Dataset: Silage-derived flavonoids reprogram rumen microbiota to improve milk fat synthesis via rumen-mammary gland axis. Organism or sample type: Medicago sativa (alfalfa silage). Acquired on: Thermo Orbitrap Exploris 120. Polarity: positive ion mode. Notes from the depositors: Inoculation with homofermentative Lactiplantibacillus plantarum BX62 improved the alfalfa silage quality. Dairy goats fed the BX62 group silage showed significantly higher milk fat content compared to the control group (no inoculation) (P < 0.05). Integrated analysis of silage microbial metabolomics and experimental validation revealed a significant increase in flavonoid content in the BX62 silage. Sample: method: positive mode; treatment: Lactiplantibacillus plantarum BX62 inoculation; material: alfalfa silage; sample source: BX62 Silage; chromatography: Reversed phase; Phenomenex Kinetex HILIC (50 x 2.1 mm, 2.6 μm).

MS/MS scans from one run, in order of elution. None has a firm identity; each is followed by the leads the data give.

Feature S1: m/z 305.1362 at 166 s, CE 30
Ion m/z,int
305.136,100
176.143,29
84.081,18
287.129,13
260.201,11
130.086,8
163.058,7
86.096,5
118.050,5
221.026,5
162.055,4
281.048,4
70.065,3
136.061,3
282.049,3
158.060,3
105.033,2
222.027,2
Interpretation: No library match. No confident formula. Small ions: 130.086 C6H12NO2+, 118.050 C4H8NO3+, 86.096 C5H12N+, 84.081 C5H10N+, 70.065 C4H8N+. Often a marker: 86.096 (leucine or isoleucine immonium), 84.081 (lysine or pipecolate immonium); isomers are possible. The spectrum may be mixed.

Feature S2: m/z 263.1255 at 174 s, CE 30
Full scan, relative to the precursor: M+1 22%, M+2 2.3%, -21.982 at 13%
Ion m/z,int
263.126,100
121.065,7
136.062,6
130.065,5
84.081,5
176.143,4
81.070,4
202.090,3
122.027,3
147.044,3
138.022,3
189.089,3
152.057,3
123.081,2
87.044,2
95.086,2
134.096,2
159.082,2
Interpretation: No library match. No confident formula. Small ions: 136.062 C5H6N5+, 134.096 C9H12N+, 130.065 C9H8N+, 123.081 C8H11O+, 121.065 C8H9O+, 95.086 C7H11+, 87.044 C4H7O2+, 84.081 C5H10N+, 81.070 C6H9+. Often a marker: 136.062 (protonated adenine), 130.065 (indole methylene), 84.081 (lysine or pipecolate immonium); isomers are possible.

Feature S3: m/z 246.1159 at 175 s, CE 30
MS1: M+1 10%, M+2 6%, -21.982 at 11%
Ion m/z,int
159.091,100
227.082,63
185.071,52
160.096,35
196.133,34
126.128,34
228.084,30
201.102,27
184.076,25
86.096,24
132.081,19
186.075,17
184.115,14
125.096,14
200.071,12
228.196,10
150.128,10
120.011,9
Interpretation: Ion formula C11H20NO3S+; adduct and structure open. This ion alone may not settle the call.

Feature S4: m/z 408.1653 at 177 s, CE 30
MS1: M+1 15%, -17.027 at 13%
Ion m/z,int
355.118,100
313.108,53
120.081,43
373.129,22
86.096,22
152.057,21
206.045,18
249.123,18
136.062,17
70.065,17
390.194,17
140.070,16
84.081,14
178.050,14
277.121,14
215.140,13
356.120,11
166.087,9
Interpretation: Best ion formula, uncertain: C20H26NO8+. Estimated probability 0.55.
Peak formulas, by exact mass: 373.129 C20H21O7+ (H2O + NH3 lost) | 355.118 C20H19O6+ (2 H2O + NH3 lost) | 313.108 C18H17O5+ (C2H9NO3 lost) | 206.045 C10H8NO4+ | 178.050 C9H8NO3+ | 166.087 C9H12NO2+ | 140.070 C7H10NO2+ | 120.081 C8H10N+ | 86.096 C5H12N+ | 84.081 C5H10N+ | 70.065 C4H8N+

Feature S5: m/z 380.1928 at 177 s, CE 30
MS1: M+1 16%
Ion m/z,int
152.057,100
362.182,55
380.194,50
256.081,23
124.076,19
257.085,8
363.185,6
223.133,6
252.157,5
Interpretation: Best ion formula, uncertain: C17H26N5O5+. Estimated probability 0.79.
Peak formulas, by exact mass: 380.194 C17H26N5O5+ precursor | 362.182 C17H24N5O4+ (H2O lost) | 223.133 C13H19O3+ (C4H7N5O2 lost) | 152.057 C5H6N5O+ | 124.076 C7H10NO+

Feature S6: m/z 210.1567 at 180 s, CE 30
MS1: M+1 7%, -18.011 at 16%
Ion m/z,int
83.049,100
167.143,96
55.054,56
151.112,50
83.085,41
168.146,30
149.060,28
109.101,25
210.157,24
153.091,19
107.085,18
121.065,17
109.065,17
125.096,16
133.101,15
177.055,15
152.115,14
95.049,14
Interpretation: Ion formula C13H21O2+; adduct and structure open. The selected precursor is its M+1 isotope peak. Estimated probability 0.98.

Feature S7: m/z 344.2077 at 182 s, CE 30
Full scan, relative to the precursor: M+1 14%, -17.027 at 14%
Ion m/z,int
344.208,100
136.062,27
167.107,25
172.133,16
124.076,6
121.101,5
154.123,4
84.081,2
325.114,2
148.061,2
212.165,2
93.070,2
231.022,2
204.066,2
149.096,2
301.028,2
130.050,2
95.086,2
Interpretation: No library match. Candidate ion formulas, none certain: C18H26N5O2+ (score 0.24, explains 76%). Small ions: 172.133 C9H18NO2+, 154.123 C9H16NO+, 149.096 C10H13O+, 148.061 C5H10NO4+, 136.062 C5H6N5+, 130.050 C5H8NO3+, 124.076 C7H10NO+, 121.101 C9H13+, 95.086 C7H11+, 93.070 C7H9+, 84.081 C5H10N+. Often a marker: 136.062 (protonated adenine); isomers are possible.

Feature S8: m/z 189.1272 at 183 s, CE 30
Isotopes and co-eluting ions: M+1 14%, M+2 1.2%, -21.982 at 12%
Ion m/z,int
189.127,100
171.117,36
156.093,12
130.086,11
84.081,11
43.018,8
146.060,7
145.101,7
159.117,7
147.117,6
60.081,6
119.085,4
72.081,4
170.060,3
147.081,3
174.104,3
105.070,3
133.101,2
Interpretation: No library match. No confident formula. Precursor loses H2O to 171.117, CH2O to 159.117, C2H2O to 147.117. Small ions: 171.117 C13H15+, 159.117 C12H15+, 147.117 C11H15+, 145.101 C11H13+, 133.101 C10H13+, 119.085 C9H11+, 105.070 C8H9+, 43.018 C2H3O+.

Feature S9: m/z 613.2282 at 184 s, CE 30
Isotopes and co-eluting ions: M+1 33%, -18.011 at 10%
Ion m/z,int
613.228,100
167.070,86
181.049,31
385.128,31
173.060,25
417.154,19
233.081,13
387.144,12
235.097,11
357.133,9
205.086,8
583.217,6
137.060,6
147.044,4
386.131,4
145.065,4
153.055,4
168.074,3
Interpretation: Best ion formula, uncertain: C32H37O12+. Likely class: Furanoid lignans. Estimated probability 0.82.
Peak formulas, by exact mass: 613.228 C32H37O12+ precursor | 583.217 C31H35O11+ (CH2O lost) | 417.154 C22H25O8+ (C10H12O4 lost) | 387.144 C21H23O7+ | 385.128 C21H21O7+ | 357.133 C20H21O6+ | 235.097 C13H15O4+ | 233.081 C13H13O4+ | 205.086 C12H13O3+ | 181.049 C9H9O4+ | 173.060 C11H9O2+ | 167.070 C9H11O3+ | 153.055 C8H9O3+ | 147.044 C9H7O2+ | 145.065 C10H9O+ | 137.060 C8H9O2+

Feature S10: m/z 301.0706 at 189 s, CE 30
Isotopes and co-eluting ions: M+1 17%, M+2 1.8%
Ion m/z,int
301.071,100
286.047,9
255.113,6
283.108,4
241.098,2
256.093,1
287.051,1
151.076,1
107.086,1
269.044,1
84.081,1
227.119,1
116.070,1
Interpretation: Ion formula C16H13O6+; adduct and structure open. May be an in-source fragment.

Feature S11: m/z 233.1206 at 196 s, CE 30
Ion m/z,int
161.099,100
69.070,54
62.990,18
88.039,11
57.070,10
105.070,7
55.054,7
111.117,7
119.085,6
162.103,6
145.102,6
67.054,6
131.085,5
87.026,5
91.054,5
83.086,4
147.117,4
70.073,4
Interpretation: Best ion formula, uncertain: C11H21O3S+. Estimated probability 0.53. The spectrum may be mixed.
Peak formulas, by exact mass: 161.099 C8H17OS+ (C3H4O2 lost) | 145.102 C11H13+ (H8O3S lost) | 131.085 C10H11+ (CH10O3S lost) | 119.085 C9H11+ (C2H10O3S lost) | 111.117 C8H15+ (C3H6O3S lost) | 105.070 C8H9+ (C3H12O3S lost) | 91.054 C7H7+ (C4H14O3S lost) | 87.026 C4H7S+ (C7H14O3 lost) | 83.086 C6H11+ (C5H10O3S lost) | 69.070 C5H9+ (C6H12O3S lost) | 67.054 C5H7+ (C6H14O3S lost) | 62.990 CH3OS+ (C10H18O2 lost) | 57.070 C4H9+ (C7H12O3S lost) | 55.054 C4H7+ (C7H14O3S lost)

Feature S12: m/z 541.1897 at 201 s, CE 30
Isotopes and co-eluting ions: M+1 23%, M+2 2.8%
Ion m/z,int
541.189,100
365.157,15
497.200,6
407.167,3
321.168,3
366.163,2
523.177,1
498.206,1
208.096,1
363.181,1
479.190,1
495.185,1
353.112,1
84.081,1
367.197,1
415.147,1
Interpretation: Ion C23H34NaO13+, likely [M+Na]+ of C23H34O13; structure open. This ion alone may not settle the call. Estimated probability 0.86.
Peak formulas, by exact mass: 541.189 C23H34NaO13+ precursor | 523.177 C23H32NaO12+ (H2O lost) | 497.200 C22H34NaO11+ (CO2 lost) | 495.185 C22H32NaO11+ (CH2O2 lost) | 479.190 C22H32NaO10+ (CH2O3 lost) | 407.167 C19H28NaO8+ (C4H6O5 lost) | 365.157 C17H26NaO7+ (C6H8O6 lost) | 363.181 C20H27O6+ (C3H7NaO7 lost) | 321.168 C16H26NaO5+

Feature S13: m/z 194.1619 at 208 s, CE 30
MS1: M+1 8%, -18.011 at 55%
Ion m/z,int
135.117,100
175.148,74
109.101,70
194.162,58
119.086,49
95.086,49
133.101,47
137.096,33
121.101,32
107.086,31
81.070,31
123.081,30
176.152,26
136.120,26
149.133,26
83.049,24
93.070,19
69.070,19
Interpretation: Ion formula C13H21O+; adduct and structure open. The selected precursor is its M+1 isotope peak. Estimated probability 0.98.

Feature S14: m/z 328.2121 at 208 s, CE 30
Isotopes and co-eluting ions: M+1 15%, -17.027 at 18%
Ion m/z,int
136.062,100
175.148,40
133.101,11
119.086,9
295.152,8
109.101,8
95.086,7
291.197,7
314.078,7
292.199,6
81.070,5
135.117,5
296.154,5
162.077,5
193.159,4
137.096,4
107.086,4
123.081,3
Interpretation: Best ion formula, uncertain: C17H30NO5+. The call may need more than this one scan.

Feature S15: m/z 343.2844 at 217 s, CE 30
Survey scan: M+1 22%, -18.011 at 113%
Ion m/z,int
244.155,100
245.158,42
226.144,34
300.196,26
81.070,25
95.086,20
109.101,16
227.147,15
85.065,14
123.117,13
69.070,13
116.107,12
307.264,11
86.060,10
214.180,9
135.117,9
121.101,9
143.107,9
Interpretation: Best ion formula, uncertain: C20H39O4+. Much of the strong signal is not assigned to this ion.
